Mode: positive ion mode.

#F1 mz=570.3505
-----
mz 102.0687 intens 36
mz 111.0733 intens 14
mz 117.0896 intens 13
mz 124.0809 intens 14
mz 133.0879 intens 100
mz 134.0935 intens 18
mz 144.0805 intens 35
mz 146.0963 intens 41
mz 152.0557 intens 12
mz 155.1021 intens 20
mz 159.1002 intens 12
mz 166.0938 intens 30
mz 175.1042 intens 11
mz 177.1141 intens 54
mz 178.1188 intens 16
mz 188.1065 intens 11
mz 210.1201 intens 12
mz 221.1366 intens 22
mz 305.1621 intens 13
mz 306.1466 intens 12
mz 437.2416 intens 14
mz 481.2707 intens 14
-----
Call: Low-mass fragments fit 146.0963 C10H12N+, 144.0805 C10H10N+. No formula scored well. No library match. Observed at 330 s.

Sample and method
Species: Homo sapiens
Mass spectrometer: maXis
Study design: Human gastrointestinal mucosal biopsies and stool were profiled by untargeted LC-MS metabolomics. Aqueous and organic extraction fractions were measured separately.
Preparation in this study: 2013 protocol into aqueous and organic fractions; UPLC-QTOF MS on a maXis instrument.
Method: aqueous extract, maXis
Material: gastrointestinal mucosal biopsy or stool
Study: Human dataset
Accession: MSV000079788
